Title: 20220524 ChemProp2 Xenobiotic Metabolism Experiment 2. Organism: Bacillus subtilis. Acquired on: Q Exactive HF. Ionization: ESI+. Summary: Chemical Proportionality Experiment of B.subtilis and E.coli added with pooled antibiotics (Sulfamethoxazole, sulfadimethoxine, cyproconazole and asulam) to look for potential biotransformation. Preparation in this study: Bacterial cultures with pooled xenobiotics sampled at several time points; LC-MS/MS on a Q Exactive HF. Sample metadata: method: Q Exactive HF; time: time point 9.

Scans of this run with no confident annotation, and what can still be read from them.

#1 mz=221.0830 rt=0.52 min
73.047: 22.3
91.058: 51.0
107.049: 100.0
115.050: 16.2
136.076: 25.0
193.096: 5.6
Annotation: By mass alone: 107.049 C7H7O+. No formula scored well. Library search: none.

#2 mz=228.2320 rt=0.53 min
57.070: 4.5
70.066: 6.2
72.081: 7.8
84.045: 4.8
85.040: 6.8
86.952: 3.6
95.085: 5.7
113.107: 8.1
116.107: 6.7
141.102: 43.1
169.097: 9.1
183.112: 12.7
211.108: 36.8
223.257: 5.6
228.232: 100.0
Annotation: Tentative composition C14H30NO+. This spectrum alone may not be enough to confirm it.

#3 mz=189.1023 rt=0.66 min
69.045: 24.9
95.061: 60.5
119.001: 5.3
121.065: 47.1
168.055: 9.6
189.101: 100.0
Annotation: Likely formula C11H12N2O ([M+H]+, ion C11H13N2O+). (p = 0.73).
Peaks:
- 69.045 = C3H5N2+
- 95.061 = C5H7N2+ (loss of C6H6O)
- 121.065 = C8H9O+ (loss of C3H4N2)
- 189.101 = precursor

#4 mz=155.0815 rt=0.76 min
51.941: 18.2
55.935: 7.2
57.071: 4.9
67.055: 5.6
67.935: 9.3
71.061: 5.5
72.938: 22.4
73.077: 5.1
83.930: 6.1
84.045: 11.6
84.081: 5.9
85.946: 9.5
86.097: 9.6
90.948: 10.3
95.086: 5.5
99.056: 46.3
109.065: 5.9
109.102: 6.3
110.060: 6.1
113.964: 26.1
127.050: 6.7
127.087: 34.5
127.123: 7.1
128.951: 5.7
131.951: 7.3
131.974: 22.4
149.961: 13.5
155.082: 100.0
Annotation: Tentative composition C7H11N2O2+.

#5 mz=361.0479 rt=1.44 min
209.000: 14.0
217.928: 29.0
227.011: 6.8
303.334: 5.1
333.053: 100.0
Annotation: Mass differences fit CO to 333.053. Candidate ion formulas, none certain: C18H14ClO6+ 0.25. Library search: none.

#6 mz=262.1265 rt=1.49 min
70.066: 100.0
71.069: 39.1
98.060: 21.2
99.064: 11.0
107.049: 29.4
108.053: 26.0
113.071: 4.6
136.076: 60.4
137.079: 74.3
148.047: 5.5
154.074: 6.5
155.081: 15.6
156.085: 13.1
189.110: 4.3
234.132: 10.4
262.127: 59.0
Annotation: cyclo(tyrosyl-prolyl), O=C1NC(Cc2ccc(O)cc2)C(=O)N2CCCC12 or a close isomer (C14H16N2O3, [M+H]+). The selected precursor is its M+1 isotope peak. (p = 0.93)

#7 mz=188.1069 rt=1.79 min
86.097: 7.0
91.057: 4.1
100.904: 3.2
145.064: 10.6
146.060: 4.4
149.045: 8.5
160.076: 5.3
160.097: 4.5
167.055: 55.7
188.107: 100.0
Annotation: Reads as siloxane background ion. (p = 0.95)

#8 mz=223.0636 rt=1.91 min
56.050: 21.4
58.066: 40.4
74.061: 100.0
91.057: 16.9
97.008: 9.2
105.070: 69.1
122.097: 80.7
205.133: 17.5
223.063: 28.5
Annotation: By mass alone: 122.097 C8H12N+, 105.070 C8H9+. No formula scored well. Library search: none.

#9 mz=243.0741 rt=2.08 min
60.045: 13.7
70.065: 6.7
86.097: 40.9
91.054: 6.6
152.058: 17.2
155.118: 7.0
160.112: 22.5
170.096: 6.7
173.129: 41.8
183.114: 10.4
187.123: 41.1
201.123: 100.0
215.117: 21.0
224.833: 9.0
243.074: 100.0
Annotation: By mass alone: 91.054 C7H7+, 86.097 C5H12N+, 70.065 C4H8N+, 60.045 C2H6NO+. Often a marker: 86.097 (leucine or isoleucine immonium); isomers are possible. No formula scored well. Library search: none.

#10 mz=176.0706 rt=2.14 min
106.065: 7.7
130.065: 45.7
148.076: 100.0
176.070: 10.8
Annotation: Ion formula C10H10NO2+; adduct and structure open. This scan alone may not settle the call. (p = 0.98).
Candidates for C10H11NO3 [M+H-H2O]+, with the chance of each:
- 4-(2-aminophenyl)-4-oxobutanoic acid, Nc1ccccc1C(=O)CCC(=O)O 0.28
- 4-Anilino-4-oxobutanoic acid, O=C(O)CCC(=O)Nc1ccccc1 0.04
- something else 0.68
Peaks:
- 106.065 = C7H8N+ (loss of C3H2O2)
- 130.065 = C9H8N+ (loss of CH2O2)
- 148.076 = C9H10NO+ (loss of CO)
- 176.070 = precursor

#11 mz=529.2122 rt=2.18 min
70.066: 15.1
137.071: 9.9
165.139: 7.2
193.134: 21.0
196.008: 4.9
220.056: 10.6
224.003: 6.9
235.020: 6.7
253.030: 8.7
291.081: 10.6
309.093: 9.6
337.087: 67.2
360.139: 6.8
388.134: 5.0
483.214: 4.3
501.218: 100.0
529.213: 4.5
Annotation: Mass differences fit CO to 501.218. By mass alone: 165.139 C10H17N2+, 137.071 C7H9N2O+. No formula scored well. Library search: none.

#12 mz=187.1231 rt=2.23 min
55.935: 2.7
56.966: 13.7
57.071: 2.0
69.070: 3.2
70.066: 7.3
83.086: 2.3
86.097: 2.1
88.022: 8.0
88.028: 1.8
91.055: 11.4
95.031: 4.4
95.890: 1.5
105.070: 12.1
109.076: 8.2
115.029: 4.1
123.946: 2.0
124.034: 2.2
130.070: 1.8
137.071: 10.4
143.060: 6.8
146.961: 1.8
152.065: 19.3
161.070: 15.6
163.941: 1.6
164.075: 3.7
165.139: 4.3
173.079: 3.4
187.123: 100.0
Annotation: Ion formula C12H15N2+; adduct and structure open. This scan alone may not settle the call.

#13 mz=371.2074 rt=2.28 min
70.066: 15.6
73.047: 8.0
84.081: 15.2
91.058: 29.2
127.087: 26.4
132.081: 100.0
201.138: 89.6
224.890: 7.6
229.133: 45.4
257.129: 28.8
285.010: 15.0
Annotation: Tentative composition C20H27N4O3+. This ion alone may not settle the call. (p = 0.65).
Peaks:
- 70.066 = C4H8N+
- 84.081 = C5H10N+
- 127.087 = C6H11N2O+
- 132.081 = C9H10N+
- 201.138 = C13H17N2+
- 229.133 = C14H17N2O+
- 257.129 = C15H17N2O2+

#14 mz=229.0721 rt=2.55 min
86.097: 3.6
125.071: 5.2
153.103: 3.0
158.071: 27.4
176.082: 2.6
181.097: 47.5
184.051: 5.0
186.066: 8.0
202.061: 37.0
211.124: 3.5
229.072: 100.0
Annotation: Mass differences fit HCN to 202.061, HNCO to 186.066, CH3NO to 184.051. By mass alone: 158.071 C9H8N3+, 153.103 C8H13N2O+, 125.071 C6H9N2O+. No formula scored well. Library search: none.

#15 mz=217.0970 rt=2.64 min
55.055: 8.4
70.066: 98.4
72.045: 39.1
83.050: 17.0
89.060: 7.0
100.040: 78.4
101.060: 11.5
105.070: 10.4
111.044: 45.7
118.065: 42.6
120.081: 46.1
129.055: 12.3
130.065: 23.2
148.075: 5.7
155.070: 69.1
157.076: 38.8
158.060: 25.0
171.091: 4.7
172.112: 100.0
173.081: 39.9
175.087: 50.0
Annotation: Likely formula C12H12N2O2 ([M+H]+, ion C12H13N2O2+). (p = 0.98).
Candidates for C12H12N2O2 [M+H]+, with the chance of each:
- N-Acetyl-beta-oxotryptamine, CC(=O)NCC(=O)c1c[nH]c2ccccc12 0.41
- something else 0.59
Peaks:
- 55.055 = C4H7+
- 70.066 = C4H8N+
- 72.045 = C3H6NO+
- 83.050 = C5H7O+
- 100.040 = C4H6NO2+
- 101.060 = C5H9O2+
- 105.070 = C8H9+
- 111.044 = C6H7O2+
- 118.065 = C8H8N+ (loss of C4H5NO2)
- 120.081 = C8H10N+ (loss of C4H3NO2)
- 130.065 = C9H8N+ (loss of C3H5NO2)
- 148.075 = C9H10NO+ (loss of C3H3NO)
- 157.076 = C10H9N2+ (loss of C2H4O2)
- 158.060 = C10H8NO+ (loss of C2H5NO)
- 171.091 = C11H11N2+ (loss of CH2O2)
- 175.087 = C10H11N2O+ (loss of C2H2O)

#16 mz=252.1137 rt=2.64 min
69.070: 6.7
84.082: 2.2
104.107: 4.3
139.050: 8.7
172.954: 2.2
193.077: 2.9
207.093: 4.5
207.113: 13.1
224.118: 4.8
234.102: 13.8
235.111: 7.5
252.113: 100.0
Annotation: Mass differences fit CH3NO to 207.093. No formula scored well. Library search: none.

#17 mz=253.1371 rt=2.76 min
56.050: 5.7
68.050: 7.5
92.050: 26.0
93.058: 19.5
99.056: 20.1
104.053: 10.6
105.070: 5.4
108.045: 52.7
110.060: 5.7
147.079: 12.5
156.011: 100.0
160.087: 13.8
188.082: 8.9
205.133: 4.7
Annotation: Likely formula C13H20N2OS ([M+H]+, ion C13H21N2OS+). This scan alone may not settle the call. (p = 0.84).
Candidates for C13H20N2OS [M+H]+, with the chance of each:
- 2-amino-4-methylsulfanyl-N-(2-phenylethyl)butanamide, CSCCC(N)C(=O)NCCc1ccccc1 0.23
- 2-amino-N-(2,6-dimethylphenyl)-4-methylsulfanylbutanamide, CSCCC(N)C(=O)Nc1c(C)cccc1C 0.08
- 2-amino-N-(4-ethylphenyl)-4-methylsulfanylbutanamide, CCc1ccc(NC(=O)C(N)CCSC)cc1 0.06
- 2-amino-N-(3,5-dimethylphenyl)-4-methylsulfanylbutanamide, CSCCC(N)C(=O)Nc1cc(C)cc(C)c1 0.03
- 2-amino-N-(2,3-dimethylphenyl)-4-methylsulfanylbutanamide, CSCCC(N)C(=O)Nc1cccc(C)c1C 0.03
- something else 0.57
Peaks:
- 56.050 = C3H6N+
- 68.050 = C4H6N+
- 92.050 = C6H6N+
- 93.058 = C6H7N+•
- 99.056 = C4H7N2O+
- 104.053 = C4H10NS+
- 105.070 = C8H9+
- 108.045 = C6H6NO+
- 110.060 = C6H8NO+
- 205.133 = C12H17N2O+ (loss of CH4S)

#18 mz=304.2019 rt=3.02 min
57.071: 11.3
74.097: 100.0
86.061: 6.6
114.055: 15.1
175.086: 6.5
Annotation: Candidate ion formulas, none certain: C17H26N3O2+ 0.86. The first would be C17H25N3O2 as [M+H]+. Assuming C17H26N3O2+: fragment formulas: 175.086 C10H11N2O+, 114.055 C5H8NO2+, 86.061 C4H8NO+, 74.097 C4H12N+, 57.071 C4H9+. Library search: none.

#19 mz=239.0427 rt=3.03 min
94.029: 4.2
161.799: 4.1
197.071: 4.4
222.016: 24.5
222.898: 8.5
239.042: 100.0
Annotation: Mass differences fit NH3 to 222.016. By mass alone: 94.029 C5H4NO+. No formula scored well. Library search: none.
